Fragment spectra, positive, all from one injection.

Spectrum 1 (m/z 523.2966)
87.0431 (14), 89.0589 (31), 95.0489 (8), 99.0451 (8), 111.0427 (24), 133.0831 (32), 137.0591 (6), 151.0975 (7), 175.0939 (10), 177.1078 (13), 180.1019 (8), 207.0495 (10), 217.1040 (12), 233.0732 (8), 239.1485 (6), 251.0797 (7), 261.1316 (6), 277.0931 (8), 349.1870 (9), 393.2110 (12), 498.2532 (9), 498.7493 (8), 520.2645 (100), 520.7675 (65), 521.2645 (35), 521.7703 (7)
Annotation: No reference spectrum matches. Formula: undetermined. Fragments with one fitting formula: 95.0489 C6H7O+, 89.0589 C4H9O2+, 87.0431 C4H7O2+. tR 3.7 min.

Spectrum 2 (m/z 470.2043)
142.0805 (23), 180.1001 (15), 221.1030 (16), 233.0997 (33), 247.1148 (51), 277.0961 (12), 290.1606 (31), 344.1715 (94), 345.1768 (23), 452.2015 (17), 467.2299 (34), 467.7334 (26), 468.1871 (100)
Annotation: Best ion formula, uncertain: C26H29N3NaO4+. This ion alone may not settle the call. Estimated probability 0.62. tR 3.7 min.
Fragment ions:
290.1606 C17H21N3Na+
247.1148 C12H18NNaO3+•
233.0997 C11H16NNaO3+•
221.1030 C13H14N2Na+
180.1001 C10H14NO2+

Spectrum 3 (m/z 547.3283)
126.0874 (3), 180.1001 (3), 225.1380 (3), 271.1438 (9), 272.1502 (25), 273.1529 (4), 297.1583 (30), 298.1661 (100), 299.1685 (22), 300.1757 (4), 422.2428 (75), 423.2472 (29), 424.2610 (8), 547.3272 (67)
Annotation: Best ion formula, uncertain: C32H43N4O4+. A better scan would help confirm this. Estimated probability 0.70. tR 4.4 min.
Fragment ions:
547.3272 C32H43N4O4+ precursor
424.2610 C30H34NO+
298.1661 C18H22N2O2+•
297.1583 C18H21N2O2+
272.1502 C16H20N2O2+•
271.1438 C16H19N2O2+

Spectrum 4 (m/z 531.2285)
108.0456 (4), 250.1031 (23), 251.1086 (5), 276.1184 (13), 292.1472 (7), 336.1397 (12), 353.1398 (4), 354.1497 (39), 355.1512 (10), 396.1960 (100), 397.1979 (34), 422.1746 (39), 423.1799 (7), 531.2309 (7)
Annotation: Best ion formula, uncertain: C31H32FN2O5+. Estimated probability 0.58. tR 5.1 min.
Fragment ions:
531.2309 C31H32FN2O5+ precursor
292.1472 C20H19FN+

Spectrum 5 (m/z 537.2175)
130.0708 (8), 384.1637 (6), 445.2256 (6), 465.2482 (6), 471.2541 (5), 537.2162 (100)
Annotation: Best ion formula, uncertain: C31H31FN2NaO4+. This ion alone may not settle the call. tR 5.7 min.

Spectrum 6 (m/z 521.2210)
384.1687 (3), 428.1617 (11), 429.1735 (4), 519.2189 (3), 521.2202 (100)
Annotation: Tentatively CC(C)c1c(C(=O)Nc2ccccc2)c(-c2ccccc2)c(-c2ccc(F)cc2)n1CCCCC(=O)O (C31H31FN2O3, [M+Na]+). This ion alone may not settle the call. Estimated probability 0.69. tR 6.5 min.

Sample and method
Organism: Homo sapiens
Mass spectrometer: impact
Material: feces
Treatment: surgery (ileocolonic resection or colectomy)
Clinical group: Crohn's disease
Title: SEED Grants - IBD Fecal
Accession: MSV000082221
